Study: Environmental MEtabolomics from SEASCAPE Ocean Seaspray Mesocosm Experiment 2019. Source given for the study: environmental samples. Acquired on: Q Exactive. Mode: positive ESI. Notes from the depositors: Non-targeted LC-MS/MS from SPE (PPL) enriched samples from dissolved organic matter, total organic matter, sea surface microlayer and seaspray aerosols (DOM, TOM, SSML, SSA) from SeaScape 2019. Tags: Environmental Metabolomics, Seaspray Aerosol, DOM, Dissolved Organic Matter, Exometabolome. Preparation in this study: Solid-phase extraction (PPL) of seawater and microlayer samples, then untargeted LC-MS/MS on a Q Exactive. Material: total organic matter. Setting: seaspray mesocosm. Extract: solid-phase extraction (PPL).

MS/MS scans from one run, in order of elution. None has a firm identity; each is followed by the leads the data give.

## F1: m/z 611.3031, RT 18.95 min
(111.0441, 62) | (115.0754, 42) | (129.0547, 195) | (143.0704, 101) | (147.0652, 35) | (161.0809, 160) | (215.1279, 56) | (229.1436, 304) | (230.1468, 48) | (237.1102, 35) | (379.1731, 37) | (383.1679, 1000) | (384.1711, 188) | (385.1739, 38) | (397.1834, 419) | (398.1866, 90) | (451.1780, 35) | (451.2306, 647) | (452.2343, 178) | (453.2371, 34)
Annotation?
Likely formula C29H48O12 ([M+Na]+, ion C29H48NaO12+).

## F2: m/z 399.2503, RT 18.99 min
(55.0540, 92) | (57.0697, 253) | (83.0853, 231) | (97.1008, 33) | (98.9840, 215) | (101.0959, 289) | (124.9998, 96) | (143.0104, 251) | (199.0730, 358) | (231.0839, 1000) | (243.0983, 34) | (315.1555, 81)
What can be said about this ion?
Fragment formulas: 199.0730 C6H16O5P+, 143.0104 C2H8O5P+, 101.0959 C6H13O+, 98.9840 H4O4P+, 83.0853 C6H11+, 57.0697 C4H9+. [M+H]+ of C18H39O7P, probably Tri(butoxyethyl)phosphate, CCCCOCCOP(=O)(OCCOCCCC)OCCOCCCC. Class: Organic phosphoric acids and derivatives.
Structure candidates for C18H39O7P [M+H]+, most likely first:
- Tri(butoxyethyl)phosphate, CCCCOCCOP(=O)(OCCOCCCC)OCCOCCCC (79%)
- tris[2-(2-methylpropoxy)ethyl] phosphate, CC(C)COCCOP(=O)(OCCOCC(C)C)OCCOCC(C)C (6%)
- tris(2-butan-2-yloxyethyl) phosphate, CCC(C)OCCOP(=O)(OCCOC(C)CC)OCCOC(C)CC (3%)
- tris[2-[(2-methylpropan-2-yl)oxy]ethyl] phosphate, CC(C)(C)OCCOP(=O)(OCCOC(C)(C)C)OCCOC(C)(C)C (3%)
- none of these (9%)

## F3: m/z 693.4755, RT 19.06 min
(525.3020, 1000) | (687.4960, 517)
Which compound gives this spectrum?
Tentative composition C34H70NaO12+. Another ion of the same compound would help confirm this.

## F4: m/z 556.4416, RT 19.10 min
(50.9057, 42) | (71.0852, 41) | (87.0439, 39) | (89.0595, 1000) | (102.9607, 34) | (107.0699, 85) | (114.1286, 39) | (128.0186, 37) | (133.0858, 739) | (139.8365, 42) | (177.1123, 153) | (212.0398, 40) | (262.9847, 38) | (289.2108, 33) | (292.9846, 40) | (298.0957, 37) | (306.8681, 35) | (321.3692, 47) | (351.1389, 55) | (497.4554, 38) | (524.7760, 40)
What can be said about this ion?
Fragment formulas: 133.0858 C6H13O3+, 89.0595 C4H9O2+. [M+NH4]+ of C28H58O9; probably Octaethylene glycol monododecyl ether, CCCCCCCCCCCCOCCOCCOCCOCCOCCOCCOCCOCCO or a near isomer. Class: Organooxygen compounds.
Structure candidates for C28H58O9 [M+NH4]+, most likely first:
- Octaethylene glycol monododecyl ether, CCCCCCCCCCCCOCCOCCOCCOCCOCCOCCOCCOCCO (74%)
- none of these (26%)

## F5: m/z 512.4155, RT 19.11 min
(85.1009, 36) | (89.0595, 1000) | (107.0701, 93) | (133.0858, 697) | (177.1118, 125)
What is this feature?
Tentatively Dodecylheptaglycol, CCCCCCCCCCCCOCCOCCOCCOCCOCCOCCOCCO or a related isomer (C26H54O8, [M+NH4]+). Class: Organooxygen compounds.
Structure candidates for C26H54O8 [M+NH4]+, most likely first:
- Dodecylheptaglycol, CCCCCCCCCCCCOCCOCCOCCOCCOCCOCCOCCO (66%)
- none of these (34%)

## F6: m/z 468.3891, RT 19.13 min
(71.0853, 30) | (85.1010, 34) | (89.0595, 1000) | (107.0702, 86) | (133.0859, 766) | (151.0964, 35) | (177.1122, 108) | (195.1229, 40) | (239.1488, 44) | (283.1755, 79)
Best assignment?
Likely formula C24H50O7 ([M+NH4]+, ion C24H54NO7+). Class: Organooxygen compounds.
Structure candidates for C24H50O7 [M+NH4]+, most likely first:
- Hexaethylene glycol monododecyl ether, CCCCCCCCCCCCOCCOCCOCCOCCOCCOCCO (38%)
- CCCCCCCCCCC(C)OCCOCCOCCOCCOCCOCCO (in silico) (5%)
- none of these (57%)

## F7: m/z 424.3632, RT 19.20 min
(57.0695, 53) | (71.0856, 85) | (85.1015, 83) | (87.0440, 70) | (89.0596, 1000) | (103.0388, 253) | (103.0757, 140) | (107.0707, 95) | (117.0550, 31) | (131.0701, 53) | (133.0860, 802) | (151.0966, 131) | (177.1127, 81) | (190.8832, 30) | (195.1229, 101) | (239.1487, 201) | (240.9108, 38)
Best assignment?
Tentatively Laureth-5, CCCCCCCCCCCCOCCOCCOCCOCCOCCO or a related isomer (C22H46O6, [M+NH4]+). Class: Organooxygen compounds.
Structure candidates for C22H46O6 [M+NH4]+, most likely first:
- Laureth-5, CCCCCCCCCCCCOCCOCCOCCOCCOCCO (60%)
- CCCCCCCCCCC(C)OCCOCCOCCOCCOCCO (9%)
- CCCCCCCCC(C)CCOCCOCCOCCOCCOCCO (4%)
- none of these (27%)

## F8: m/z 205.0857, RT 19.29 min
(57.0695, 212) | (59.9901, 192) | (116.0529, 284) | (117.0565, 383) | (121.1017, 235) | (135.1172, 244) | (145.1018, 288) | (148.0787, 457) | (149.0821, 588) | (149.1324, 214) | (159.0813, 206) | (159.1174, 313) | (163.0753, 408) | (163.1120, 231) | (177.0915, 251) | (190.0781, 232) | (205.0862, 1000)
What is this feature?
Tentative composition C12H13O3+. This scan alone may not settle the call.
